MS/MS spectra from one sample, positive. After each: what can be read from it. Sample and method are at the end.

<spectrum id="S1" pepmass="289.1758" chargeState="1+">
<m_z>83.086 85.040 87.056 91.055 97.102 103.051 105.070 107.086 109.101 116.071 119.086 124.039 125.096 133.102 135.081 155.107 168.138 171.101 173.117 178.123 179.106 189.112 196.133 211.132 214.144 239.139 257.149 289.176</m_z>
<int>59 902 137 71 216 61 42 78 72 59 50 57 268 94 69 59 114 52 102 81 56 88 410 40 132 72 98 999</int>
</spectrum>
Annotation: Mass differences fit C2H5NO2 to 214.144. Candidate ion formulas, none certain: C13H25N2O5+ 0.51. The first would be C13H24N2O5 as [M+H]+. Under C13H25N2O5+: peaks explained: 239.139 C12H19N2O3+, 214.144 C11H20NO3+, 196.133 C11H18NO2+, 189.112 C9H17O4+, 179.106 C11H15O2+, 178.123 C11H16NO+, 173.117 C9H17O3+, 171.101 C9H15O3+, 168.138 C10H18NO+, 155.107 C9H15O2+, 135.081 C9H11O+, 125.096 C8H13O+, 124.039 C6H6NO2+, 119.086 C9H11+, 116.071 C5H10NO2+, 109.101 C8H13+, 107.086 C8H11+, 105.070 C8H9+, 103.051 C3H7N2O2+, 97.102 C7H13+, 91.055 C7H7+, 87.056 C3H7N2O+, 85.040 C3H5N2O+, 83.086 C6H11+. Eluted at 203 s.

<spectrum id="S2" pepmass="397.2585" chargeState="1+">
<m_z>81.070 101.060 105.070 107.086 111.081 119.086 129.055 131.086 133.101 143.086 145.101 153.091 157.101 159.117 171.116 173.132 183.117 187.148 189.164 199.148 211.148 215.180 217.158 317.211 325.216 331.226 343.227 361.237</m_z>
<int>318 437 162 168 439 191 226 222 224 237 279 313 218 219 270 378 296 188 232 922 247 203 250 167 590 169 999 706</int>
<ion>"C6H9+" "C5H9O2+" "C8H9+" "C8H11+" "C7H11O+" "C9H11+" "C6H9O3+" "C10H11+" "" "C11H11+" "C11H13+" "C9H13O2+" "C12H13+" "C12H15+" "C13H15+" "C13H17+" "C14H15+" "C14H19+" "C14H21+" "C15H19+" "C16H19+" "C16H23+" "" "" "" "" "C22H31O3+" "C22H33O4+"</ion>
</spectrum>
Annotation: Ion formula probably C22H37O6+. Confidence 0.87. Eluted at 220 s.

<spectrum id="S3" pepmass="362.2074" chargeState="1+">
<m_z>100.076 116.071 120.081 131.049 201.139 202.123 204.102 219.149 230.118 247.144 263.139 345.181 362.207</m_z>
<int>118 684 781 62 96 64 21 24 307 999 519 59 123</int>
<ion>"C5H10NO+" "C5H10NO2+" "C8H10N+" "C9H7O+" "C13H17N2+" "C13H16NO+" "" "" "C14H16NO2+" "C14H19N2O2+" "C14H19N2O3+" "C19H25N2O4+" "precursor"</ion>
</spectrum>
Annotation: Tentatively Val-Phe-Pro, CC(C)C(N)C(=O)NC(Cc1ccccc1)C(=O)N1CCCC1C(=O)O or a related isomer (C19H27N3O4, [M+H]+). Likely class: Carboxylic acids and derivatives. Confidence 0.52. Eluted at 188 s.

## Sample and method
Species: Mus musculus
Instrument: Q Exactive
Sample metadata: method: C18 reverse phase, ESI positive, Q Exactive, microflow; extract: methanol-water (4:1); material: feces
Dataset: 09182020 Mouse diet study microflow
